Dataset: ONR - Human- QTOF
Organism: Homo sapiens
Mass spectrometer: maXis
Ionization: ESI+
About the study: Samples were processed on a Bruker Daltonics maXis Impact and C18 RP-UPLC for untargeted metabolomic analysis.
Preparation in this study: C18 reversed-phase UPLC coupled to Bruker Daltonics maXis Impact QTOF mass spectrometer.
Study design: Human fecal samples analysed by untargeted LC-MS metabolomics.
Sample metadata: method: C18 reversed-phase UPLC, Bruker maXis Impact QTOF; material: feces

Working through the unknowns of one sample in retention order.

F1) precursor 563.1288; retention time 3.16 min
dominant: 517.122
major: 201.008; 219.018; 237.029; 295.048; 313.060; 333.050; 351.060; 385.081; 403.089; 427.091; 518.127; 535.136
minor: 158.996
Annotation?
Precursor loses CO to 535.136, CH2O2 to 517.122.

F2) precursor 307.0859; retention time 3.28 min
dominant: 123.079 [C6H9N3+•]; 124.087 [C6H10N3+ (*Nc1nc(C)cc(C)n1)]; 204.044 [C6H10N3O3S+ (C7H5N lost)]; 241.108 [C13H13N4O+ (H2O2S lost)]; 307.086 [C13H15N4O3S+ precursor]
major: 93.034 [C6H5O+]; 120.045 [C7H6NO+ (*c1ccc(NC=O)cc1)]; 136.038; 148.051 [C7H6N3O+ (C6H9NO2S lost)]; 184.006 [C7H6NO3S+ (*S(=O)(=O)c1ccc(NC=O)cc1)]; 186.034 [C6H8N3O2S+ (*S(=O)(=O)Nc1nc(C)cc(C)n1)]; 213.114 [C12H13N4+ (CH2O3S lost)]
minor: 96.067; 122.072 [C6H8N3+ (*Nc1nc(C)cc(C)n1)]
What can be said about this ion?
Likely Cc1cc(C)nc(NS(=O)(=O)c2ccc(NC=O)cc2)n1 (C13H14N4O3S, [M+H]+).
Possible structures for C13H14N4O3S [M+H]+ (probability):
  Cc1cc(C)nc(NS(=O)(=O)c2ccc(NC=O)cc2)n1: 0.72
  other: 0.28

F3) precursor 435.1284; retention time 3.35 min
dominant: 151.039 [C8H7O3+]; 303.086 [C16H15O6+ (C5H8O4 lost)]
major: 123.042; 139.039 [C7H7O3+]; 147.045 [C9H7O2+]; 165.053; 181.049 [C9H9O4+]; 207.064 [C11H11O4+]; 304.090
minor: 152.041; 153.052; 163.039 [C9H7O3+]; 193.052; 285.073
Identity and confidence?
Likely formula C21H22O10 ([M+H]+, ion C21H23O10+).
Possible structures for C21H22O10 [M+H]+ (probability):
  OCC1OC2(Cc3c(cc(O)c4c3OC(c3ccc(O)c(O)c3)C(O)C4)O2)C(O)C1O: 0.10
  Oc1ccc(C2Oc3c(c(O)cc4c3CC3(OCC(O)C(O)C3O)O4)CC2O)cc1O: 0.08
  other: 0.82

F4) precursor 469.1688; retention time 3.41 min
dominant: 234.085 [C11H15NaO4+•]
major: 185.043 [C6H10NaO5+]; 232.071; 235.091; 259.078 [C9H16NaO7+]; 441.174 [C19H30NaO10+ (CO lost)]; 469.165 [C20H30NaO11+ precursor]
minor: 140.068; 155.070 [C8H11O3+]; 167.072 [C9H11O3+]; 203.051; 277.107 [C15H17O5+ (C5H13NaO6 lost)]; 309.130 [C14H22NaO6+ (C6H8O5 lost)]; 440.169 [C19H29NaO10+•]
Which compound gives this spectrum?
Likely formula C20H30O11 ([M+Na]+, ion C20H30NaO11+). A better scan would help confirm this.
Possible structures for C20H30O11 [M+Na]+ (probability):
  COc1cc(C=CCO)cc(OC)c1OC(CO)COC1OC(CO)C(O)C(O)C1O: 0.33
  other: 0.67

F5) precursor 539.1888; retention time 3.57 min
dominant: 539.187 [C27H32NaO10+ precursor]
major: 175.037 [C8H8NaO3+]; 329.084; 479.191
minor: 151.042; 185.044 [C8H9O5+]; 221.075; 234.085 [C11H15NaO4+•]; 235.093 [C11H16NaO4+]; 293.095; 311.072 [C12H16NaO8+]; 339.138; 481.166; 491.177
Identity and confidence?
Tentative composition C27H32NaO10+. A better scan would help confirm this.

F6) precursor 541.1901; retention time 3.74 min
dominant: 541.190 [C23H34NaO13+ precursor]
major: 479.185
minor: 140.068; 179.069; 181.049 [C9H9O4+]; 185.045 [C8H9O5+]; 195.099 [C9H16NaO3+]; 205.048; 217.082 [C11H14NaO3+]; 234.086 [C11H15NaO4+•]; 329.084; 454.192; 480.198 [C22H33NaO10+•]; 481.168 [C21H30NaO11+ (C2H4O2 lost)]
Annotation?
Likely formula C23H34O13 ([M+Na]+, ion C23H34NaO13+). Likely class: Saccharolipids.

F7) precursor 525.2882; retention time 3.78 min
dominant: 525.288 [C22H46NaO12+ precursor]
major: 181.049 [C9H9O4+]
minor: 185.079 [C7H14NaO4+]
trace: 153.053; 182.053; 219.104; 220.105; 281.132; 325.089; 329.095
What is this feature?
Likely undecaethylene glycol, OCCOCCOCCOCCOCCOCCOCCOCCOCCOCCOCCO (C22H46O12, [M+Na]+). Another ion of the same compound would help confirm this.

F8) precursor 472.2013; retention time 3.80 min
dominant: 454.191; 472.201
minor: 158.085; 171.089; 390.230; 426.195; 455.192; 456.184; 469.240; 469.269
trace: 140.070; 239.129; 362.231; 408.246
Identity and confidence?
Precursor loses H2O to 454.191, CH2O2 to 426.195.
